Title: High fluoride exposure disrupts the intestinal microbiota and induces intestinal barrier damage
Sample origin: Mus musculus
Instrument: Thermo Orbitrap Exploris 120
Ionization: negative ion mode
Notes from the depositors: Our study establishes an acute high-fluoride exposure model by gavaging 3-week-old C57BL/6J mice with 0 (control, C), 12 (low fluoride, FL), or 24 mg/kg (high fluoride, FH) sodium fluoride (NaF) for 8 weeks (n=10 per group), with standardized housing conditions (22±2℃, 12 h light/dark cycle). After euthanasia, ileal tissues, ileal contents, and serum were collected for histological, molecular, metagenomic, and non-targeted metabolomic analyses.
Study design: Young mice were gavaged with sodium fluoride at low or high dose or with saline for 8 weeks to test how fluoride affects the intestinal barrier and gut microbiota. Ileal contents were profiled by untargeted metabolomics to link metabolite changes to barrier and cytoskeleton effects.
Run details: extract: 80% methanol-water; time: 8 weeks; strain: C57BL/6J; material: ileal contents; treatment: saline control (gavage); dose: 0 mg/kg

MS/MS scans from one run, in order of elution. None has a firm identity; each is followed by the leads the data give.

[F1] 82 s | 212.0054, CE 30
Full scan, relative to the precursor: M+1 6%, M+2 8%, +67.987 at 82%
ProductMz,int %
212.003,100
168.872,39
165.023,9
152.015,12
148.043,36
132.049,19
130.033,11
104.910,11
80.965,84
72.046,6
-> Mass differences fit SO3 to 132.049.

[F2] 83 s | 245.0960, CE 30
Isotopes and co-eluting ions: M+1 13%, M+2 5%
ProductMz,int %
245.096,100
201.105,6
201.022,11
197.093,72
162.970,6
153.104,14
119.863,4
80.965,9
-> Mass differences fit CH4S to 197.093. Likely formula C10H18N2O3S ([M-H]-, ion C10H17N2O3S-). Likely class: Carboxylic acids and derivatives.
Chance of each structure for C10H18N2O3S [M-H]-: Prolyl-Methionine, CSCCC(NC(=O)C1CCCN1)C(=O)O 18%; Methionylproline, CSCCC(N)C(=O)N1CCCC1C(=O)O 3%; other 79%

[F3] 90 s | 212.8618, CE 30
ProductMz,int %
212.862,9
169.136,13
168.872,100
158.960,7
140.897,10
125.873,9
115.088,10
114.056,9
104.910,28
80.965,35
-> Likely inorganic or metal-containing ion. The spectrum may be mixed.

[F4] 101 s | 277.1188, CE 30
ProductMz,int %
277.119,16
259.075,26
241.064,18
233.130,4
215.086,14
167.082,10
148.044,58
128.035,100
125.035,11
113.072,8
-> Unknown. The spectrum may be mixed.

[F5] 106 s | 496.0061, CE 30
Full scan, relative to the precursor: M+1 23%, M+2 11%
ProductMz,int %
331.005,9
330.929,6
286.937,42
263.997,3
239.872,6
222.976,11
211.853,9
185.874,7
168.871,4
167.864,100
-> Likely inorganic or metal-containing ion.

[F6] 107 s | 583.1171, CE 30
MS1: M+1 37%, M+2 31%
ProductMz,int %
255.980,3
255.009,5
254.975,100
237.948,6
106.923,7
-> Likely inorganic or metal-containing ion.

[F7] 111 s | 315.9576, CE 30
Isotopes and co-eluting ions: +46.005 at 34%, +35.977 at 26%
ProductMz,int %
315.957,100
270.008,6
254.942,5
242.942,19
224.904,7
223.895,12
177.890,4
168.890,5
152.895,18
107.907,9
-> Likely inorganic or metal-containing ion.

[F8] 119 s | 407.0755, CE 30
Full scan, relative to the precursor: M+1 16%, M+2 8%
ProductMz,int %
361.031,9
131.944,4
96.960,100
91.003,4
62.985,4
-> Likely inorganic or metal-containing ion.

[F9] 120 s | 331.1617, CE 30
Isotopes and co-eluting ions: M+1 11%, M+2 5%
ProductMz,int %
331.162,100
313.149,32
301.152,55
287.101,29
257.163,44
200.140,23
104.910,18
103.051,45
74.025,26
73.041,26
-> Mass differences fit CH2O to 301.152. Ion formula probably C13H23N4O6-.

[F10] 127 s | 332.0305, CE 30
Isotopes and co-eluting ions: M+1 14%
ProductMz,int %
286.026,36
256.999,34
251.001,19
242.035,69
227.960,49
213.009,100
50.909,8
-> Mass differences fit CH2O2 to 286.026, C2H5NO2 to 256.999.

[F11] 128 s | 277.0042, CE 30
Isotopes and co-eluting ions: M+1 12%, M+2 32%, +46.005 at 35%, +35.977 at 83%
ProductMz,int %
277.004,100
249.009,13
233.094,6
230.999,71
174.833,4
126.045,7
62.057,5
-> Mass differences fit CO to 249.009, CH2O2 to 230.999.

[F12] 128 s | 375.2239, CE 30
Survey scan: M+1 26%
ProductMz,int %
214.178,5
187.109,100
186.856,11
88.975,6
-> Ion formula probably C16H31N4O6-. A better scan would help confirm this.

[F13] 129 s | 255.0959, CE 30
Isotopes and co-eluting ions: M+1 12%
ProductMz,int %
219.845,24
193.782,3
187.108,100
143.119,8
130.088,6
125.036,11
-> Likely formula C8H16N2O3 ([M-H+HCOONa]-, ion C9H16N2NaO5-). Likely class: Carboxylic acids and derivatives. This ion alone may not settle the call.

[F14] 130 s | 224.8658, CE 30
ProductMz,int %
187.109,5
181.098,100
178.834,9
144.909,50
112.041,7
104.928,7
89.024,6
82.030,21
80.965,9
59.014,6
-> Mass differences fit SO3 to 144.909. The spectrum may be mixed.

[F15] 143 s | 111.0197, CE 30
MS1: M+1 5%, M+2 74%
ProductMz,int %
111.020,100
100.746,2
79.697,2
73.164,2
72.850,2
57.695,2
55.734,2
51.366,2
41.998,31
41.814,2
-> Likely formula C4H4N2O2 ([M-H]-, ion C4H3N2O2-). A better scan would help confirm this.

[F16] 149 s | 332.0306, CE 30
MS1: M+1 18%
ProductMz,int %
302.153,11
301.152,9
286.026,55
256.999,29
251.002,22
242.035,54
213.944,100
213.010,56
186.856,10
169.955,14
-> Mass differences fit CH2O2 to 286.026, C2H5NO2 to 256.999.

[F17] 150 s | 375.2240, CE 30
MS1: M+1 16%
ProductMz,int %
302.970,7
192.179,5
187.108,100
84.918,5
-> Ion formula probably C16H31N4O6-.

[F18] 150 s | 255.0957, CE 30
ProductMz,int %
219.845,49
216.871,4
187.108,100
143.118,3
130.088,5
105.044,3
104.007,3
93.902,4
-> Likely formula C8H16N2O3 ([M-H+HCOONa]-, ion C9H16N2NaO5-). Likely class: Carboxylic acids and derivatives. This ion alone may not settle the call.

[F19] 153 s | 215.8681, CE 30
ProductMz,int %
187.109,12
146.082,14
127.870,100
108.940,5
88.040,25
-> Unknown.

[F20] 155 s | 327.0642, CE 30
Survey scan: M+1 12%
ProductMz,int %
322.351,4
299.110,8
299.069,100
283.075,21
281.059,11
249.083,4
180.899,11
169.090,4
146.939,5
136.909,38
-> Mass differences fit CO to 299.069, CO2 to 283.075, CH2O2 to 281.059.

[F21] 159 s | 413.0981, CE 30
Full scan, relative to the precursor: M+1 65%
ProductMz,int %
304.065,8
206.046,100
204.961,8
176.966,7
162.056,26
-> The ion at 206.046 would be the monomer if this is a proton-bound dimer.

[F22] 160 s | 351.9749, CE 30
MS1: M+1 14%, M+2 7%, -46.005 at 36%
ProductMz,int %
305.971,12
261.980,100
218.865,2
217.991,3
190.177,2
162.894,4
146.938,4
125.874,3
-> Likely inorganic or metal-containing ion.

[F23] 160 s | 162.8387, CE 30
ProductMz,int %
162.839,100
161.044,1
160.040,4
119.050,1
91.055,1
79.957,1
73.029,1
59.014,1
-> No annotation.

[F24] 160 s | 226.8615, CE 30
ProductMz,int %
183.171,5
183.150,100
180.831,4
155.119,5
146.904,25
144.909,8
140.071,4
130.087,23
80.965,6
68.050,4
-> Likely inorganic or metal-containing ion. A better scan would help confirm this. The spectrum may be mixed.

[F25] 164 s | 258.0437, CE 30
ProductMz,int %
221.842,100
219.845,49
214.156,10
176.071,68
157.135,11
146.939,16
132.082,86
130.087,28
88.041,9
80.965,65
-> No annotation. The spectrum may be mixed.

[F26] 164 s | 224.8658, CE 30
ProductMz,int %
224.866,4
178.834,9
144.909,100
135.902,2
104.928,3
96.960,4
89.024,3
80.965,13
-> Likely inorganic or metal-containing ion.

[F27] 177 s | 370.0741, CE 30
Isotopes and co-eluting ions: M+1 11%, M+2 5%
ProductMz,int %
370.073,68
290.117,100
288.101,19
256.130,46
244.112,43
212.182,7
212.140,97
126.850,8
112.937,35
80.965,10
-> Mass differences fit SO3 to 290.117. Tentative formulas, best first: C11H20N3O7S2-, score 0.67. If right, neutral C11H21N3O7S2, [M-H]-. Assuming C11H20N3O7S2-: fragments: 290.117 C11H20N3O4S-, 256.130 C11H18N3O4-, 244.112 C10H18N3O2S-, 212.140 C10H18N3O2-.

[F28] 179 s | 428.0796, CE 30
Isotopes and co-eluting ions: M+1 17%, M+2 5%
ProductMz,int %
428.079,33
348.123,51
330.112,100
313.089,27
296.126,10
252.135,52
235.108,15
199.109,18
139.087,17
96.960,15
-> Mass differences fit SO3 to 348.123. Tentative formulas, best first: C13H22N3O9S2-, score 0.28.

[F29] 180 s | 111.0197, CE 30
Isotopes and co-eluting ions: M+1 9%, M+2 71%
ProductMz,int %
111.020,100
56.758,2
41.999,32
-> Ion formula C4H3N2O2-; adduct and structure open. A better scan would help confirm this.
Chance of each structure for C4H4N2O2 [M-H]-: Uracil, O=c1cc[nH]c(=O)[nH]1 32%; other 68%

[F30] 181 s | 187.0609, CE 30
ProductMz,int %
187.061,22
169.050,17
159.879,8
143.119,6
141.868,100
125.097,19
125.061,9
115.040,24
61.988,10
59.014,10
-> Fragments: 169.050 C8H9O4-, 125.061 C7H9O2-, 115.040 C5H7O3-, 59.014 C2H3O2-. Ion formula C8H11O5-; adduct and structure open. Much of the strong signal is not assigned to this ion. The spectrum may be mixed.

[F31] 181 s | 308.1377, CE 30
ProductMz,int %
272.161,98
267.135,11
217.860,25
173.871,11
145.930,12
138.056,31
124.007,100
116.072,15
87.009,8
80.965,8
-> Mass differences fit HCl to 272.161. Ion formula C12H23ClN3O4-; adduct and structure open. This ion alone may not settle the call.

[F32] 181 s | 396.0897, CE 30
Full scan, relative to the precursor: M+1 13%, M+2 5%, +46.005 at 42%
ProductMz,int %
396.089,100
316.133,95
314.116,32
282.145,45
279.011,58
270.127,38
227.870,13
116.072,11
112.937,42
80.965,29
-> Mass differences fit SO3 to 316.133. Tentative formulas, best first: C13H22N3O7S2-, score 0.54. If right, neutral C13H23N3O7S2, [M-H]-.

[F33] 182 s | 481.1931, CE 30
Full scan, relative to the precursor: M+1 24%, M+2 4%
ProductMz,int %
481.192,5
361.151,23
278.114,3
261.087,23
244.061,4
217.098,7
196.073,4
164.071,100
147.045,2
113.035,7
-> Tentative formulas, best first: C21H29N4O9-, score 0.65. If right, neutral C21H30N4O9, [M-H]-.

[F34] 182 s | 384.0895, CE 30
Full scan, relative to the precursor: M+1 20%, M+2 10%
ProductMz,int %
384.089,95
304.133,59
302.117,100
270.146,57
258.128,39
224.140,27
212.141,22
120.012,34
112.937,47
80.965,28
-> Mass differences fit SO3 to 304.133. Tentative formulas, best first: C12H22N3O7S2-, score 0.83. If right, neutral C12H23N3O7S2, [M-H]-. Assuming C12H22N3O7S2-: fragment formulas: 304.133 C12H22N3O4S-, 302.117 C12H20N3O4S-, 270.146 C12H20N3O4-.
